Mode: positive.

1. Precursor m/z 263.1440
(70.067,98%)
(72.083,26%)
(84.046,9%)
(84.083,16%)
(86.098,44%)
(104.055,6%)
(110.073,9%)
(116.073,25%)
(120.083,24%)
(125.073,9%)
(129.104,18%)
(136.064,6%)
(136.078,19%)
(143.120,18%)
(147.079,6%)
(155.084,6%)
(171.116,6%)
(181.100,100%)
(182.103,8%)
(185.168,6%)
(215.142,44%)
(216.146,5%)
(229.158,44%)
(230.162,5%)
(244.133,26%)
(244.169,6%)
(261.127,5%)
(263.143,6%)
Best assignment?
Best ion formula, uncertain: C11H23N2O3S+. Much of the strong signal is not assigned to this ion. RT = 5.0 min

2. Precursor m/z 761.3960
(70.067,91%)
(71.070,4%)
(72.083,5%)
(84.083,4%)
(86.098,4%)
(101.073,2%)
(115.089,3%)
(129.105,3%)
(130.052,8%)
(136.078,7%)
(143.120,5%)
(147.079,31%) "C8H9N3+•"
(171.116,3%)
(203.106,5%)
(226.122,3%)
(227.107,6%)
(233.132,16%) "C18H17+"
(234.136,2%)
(244.133,100%)
(245.137,13%)
(246.095,2%)
(261.128,7%)
(268.170,4%)
(317.133,2%)
(428.221,3%)
(504.253,7%) "C18H34N9O8+"
(505.257,3%)
(696.343,3%)
Identity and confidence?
Best ion formula, uncertain: C34H53N10O10+. RT = 5.1 min

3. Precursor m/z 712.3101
(70.067,89%)
(71.070,4%)
(72.082,4%)
(84.083,3%)
(86.098,3%)
(115.089,3%)
(129.104,3%)
(130.052,7%)
(136.078,5%)
(143.120,4%)
(147.079,33%) "C8H9N3+•"
(171.115,3%)
(203.106,2%)
(227.106,6%)
(233.132,14%) "C10H21N2O2S+"
(244.133,100%)
(245.136,11%)
(261.127,6%)
(268.169,3%)
(504.252,9%)
(505.255,2%)
What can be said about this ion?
Best ion formula, uncertain: C29H46N9O10S+. RT = 5.2 min

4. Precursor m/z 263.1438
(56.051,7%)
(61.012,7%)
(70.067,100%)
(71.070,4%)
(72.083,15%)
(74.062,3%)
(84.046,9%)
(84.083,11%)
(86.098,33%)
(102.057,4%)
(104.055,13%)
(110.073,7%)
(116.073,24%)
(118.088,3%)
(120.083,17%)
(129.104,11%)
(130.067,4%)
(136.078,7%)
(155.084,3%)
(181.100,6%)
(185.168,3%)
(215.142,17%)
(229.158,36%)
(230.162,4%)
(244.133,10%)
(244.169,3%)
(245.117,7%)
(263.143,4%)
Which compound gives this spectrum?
C11H23N2O3S+; most likely C11H22N2O3S as [M+H]+. No structure assigned. Much of the strong signal is not assigned to this ion. RT = 5.4 min

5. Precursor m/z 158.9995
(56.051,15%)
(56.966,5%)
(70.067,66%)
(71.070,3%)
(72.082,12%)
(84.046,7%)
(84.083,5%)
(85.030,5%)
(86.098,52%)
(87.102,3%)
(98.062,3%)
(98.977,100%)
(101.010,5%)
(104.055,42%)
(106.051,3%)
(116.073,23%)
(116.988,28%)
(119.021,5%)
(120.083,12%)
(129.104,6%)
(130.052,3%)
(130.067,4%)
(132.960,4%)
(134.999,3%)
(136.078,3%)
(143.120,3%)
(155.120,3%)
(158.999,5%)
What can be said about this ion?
Neutral losses: C2H2O to 116.988, C2H4O2 to 98.977. Formula: undetermined. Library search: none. RT = 5.5 min

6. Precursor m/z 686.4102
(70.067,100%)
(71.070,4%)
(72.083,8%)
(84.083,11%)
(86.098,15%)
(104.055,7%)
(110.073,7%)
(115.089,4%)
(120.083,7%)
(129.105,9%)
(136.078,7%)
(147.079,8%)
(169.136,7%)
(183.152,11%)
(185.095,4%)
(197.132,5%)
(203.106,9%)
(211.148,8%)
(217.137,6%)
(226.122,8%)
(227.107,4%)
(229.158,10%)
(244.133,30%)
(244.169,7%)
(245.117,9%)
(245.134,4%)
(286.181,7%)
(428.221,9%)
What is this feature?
Best ion formula, uncertain: C31H56N7O10+. Another ion of the same compound would help confirm this. Much of the strong signal is not assigned to this ion. RT = 6.1 min

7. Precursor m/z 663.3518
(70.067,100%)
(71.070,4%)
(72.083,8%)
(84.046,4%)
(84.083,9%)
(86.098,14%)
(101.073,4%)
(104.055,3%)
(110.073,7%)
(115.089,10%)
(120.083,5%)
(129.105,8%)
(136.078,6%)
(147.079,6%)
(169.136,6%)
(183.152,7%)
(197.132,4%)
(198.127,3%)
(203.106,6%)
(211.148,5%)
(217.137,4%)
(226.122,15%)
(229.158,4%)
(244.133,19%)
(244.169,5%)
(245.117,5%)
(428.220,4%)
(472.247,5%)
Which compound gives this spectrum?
Best ion formula, uncertain: C35H47N6O7+. Much of the strong signal is not assigned to this ion. RT = 6.2 min

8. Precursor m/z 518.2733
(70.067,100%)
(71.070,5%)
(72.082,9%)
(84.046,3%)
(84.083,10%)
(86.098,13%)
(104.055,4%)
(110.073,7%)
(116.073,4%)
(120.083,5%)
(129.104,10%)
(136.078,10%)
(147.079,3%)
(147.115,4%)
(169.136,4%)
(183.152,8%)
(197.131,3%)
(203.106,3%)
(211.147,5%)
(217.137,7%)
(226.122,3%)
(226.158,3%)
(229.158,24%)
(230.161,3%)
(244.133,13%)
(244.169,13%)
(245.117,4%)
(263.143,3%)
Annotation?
The ion is C24H36N7O6+. This scan alone may not settle the call. Much of the strong signal is not assigned to this ion. RT = 6.2 min

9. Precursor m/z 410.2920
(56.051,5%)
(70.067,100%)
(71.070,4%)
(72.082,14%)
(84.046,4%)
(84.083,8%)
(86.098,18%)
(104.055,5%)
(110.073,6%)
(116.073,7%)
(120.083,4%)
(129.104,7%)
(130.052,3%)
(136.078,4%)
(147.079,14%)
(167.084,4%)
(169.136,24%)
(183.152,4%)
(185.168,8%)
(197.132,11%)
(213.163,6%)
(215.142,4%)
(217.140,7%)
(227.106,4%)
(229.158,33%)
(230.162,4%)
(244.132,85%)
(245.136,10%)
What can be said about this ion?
Best ion formula, uncertain: C23H40NO5+. The call may need more than this one scan. Much of the strong signal is not assigned to this ion. RT = 6.4 min

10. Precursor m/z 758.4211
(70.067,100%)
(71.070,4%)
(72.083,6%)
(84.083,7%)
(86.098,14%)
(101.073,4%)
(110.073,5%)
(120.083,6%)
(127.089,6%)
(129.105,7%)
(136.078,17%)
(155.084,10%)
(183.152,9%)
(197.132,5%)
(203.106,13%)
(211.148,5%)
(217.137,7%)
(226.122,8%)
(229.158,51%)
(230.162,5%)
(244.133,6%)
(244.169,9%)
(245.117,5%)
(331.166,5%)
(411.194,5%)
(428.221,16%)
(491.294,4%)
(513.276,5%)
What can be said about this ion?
Best ion formula, uncertain: C36H56N9O9+. Another ion of the same compound would help confirm this. Much of the strong signal is not assigned to this ion. RT = 6.6 min

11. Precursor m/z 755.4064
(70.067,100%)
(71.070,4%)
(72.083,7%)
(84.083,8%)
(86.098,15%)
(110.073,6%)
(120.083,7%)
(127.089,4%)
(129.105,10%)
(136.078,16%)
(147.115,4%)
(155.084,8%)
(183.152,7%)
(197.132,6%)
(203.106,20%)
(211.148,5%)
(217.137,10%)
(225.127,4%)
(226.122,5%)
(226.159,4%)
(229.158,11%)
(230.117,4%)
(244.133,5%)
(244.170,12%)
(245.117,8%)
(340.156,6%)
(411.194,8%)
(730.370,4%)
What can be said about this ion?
Best ion formula, uncertain: C35H56N8NaO9+. Another ion of the same compound would help confirm this. Much of the strong signal is not assigned to this ion. RT = 6.7 min

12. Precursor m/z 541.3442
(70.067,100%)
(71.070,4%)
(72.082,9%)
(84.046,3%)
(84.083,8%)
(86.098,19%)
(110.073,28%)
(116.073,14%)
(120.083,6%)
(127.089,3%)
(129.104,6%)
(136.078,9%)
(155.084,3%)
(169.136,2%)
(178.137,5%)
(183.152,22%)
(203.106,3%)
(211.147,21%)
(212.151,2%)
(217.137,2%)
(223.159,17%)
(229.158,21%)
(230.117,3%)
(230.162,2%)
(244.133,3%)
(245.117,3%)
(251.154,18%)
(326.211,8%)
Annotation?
Best ion formula, uncertain: C26H46N5O7+. What was isolated is the M+1 isotope of that ion. RT = 6.8 min

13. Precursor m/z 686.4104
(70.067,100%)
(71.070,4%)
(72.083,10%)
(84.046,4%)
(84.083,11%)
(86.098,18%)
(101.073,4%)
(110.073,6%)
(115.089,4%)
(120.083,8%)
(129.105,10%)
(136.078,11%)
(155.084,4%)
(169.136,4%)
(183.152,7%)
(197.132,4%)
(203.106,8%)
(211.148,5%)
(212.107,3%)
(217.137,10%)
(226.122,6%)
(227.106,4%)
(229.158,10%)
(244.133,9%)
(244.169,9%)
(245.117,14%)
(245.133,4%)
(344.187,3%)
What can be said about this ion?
Best ion formula, uncertain: C31H56N7O10+. Another ion of the same compound would help confirm this. Much of the strong signal is not assigned to this ion. RT = 6.8 min

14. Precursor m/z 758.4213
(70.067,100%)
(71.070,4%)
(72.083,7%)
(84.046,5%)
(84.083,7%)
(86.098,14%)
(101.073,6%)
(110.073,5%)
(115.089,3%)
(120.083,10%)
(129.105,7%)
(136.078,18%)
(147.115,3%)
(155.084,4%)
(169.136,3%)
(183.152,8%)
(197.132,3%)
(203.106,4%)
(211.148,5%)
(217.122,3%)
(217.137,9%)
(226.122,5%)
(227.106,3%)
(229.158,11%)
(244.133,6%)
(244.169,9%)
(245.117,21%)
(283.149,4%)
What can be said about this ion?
Best ion formula, uncertain: C36H56N9O9+. Another ion of the same compound would help confirm this. Much of the strong signal is not assigned to this ion. RT = 6.9 min

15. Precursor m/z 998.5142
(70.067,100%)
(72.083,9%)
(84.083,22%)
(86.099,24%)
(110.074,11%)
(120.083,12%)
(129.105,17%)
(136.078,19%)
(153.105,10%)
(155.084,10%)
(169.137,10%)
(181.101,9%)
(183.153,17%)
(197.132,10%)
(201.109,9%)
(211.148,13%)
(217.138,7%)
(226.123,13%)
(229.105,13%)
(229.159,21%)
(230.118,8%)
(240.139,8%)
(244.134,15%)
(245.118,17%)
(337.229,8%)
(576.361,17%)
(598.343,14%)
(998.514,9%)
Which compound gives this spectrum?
Best ion formula, uncertain: C46H69N12O13+. What was isolated is the M+1 isotope of that ion. RT = 6.9 min

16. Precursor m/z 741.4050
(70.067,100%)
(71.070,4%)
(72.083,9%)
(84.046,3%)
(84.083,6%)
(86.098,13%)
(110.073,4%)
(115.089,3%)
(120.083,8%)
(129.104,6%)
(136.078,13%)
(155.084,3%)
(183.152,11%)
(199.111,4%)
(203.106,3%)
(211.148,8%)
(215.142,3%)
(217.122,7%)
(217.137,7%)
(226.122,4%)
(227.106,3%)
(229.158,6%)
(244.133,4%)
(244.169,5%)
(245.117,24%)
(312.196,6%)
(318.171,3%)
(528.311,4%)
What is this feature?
Best ion formula, uncertain: C34H57N6O12+. The call may need more than this one scan. Much of the strong signal is not assigned to this ion. RT = 7.0 min

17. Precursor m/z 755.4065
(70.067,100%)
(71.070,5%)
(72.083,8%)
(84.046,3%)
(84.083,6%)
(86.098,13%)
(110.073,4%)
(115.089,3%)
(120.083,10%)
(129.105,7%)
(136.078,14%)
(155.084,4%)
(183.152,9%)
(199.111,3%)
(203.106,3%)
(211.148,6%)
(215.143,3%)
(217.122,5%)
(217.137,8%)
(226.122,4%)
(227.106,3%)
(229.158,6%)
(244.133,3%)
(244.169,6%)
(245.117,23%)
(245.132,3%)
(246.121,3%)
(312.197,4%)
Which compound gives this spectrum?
Best ion formula, uncertain: C35H56N8NaO9+. Another ion of the same compound would help confirm this. Much of the strong signal is not assigned to this ion. RT = 7.0 min

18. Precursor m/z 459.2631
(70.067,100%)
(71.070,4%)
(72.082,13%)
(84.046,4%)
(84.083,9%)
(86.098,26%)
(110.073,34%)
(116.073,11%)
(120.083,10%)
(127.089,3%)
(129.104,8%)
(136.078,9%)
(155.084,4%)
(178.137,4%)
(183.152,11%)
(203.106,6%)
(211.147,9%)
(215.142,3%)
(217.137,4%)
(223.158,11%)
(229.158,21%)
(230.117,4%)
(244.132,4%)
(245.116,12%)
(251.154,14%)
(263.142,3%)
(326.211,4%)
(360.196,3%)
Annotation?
Best ion formula, uncertain: C24H35N4O5+. This scan alone may not settle the call. Much of the strong signal is not assigned to this ion. RT = 7.1 min

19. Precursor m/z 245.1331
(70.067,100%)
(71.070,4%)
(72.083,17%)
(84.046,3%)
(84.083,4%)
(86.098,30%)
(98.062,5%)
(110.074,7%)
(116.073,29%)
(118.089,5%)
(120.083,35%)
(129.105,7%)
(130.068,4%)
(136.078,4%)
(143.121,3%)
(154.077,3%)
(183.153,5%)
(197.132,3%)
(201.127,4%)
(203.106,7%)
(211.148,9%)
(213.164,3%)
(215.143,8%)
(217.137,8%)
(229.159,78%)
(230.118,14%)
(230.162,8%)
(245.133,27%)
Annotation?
Best ion formula, uncertain: C10H18N3O4+. What was isolated is the M+1 isotope of that ion. RT = 7.3 min

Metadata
Mass spectrometer: Q Exactive
Preparation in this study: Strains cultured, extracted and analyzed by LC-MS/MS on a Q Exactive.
Run type: pooled QC
Study: Tiny Earth JGI strains Batch 1
Tags: Tiny Earth, JGI, Antibiotic Discovery
Repository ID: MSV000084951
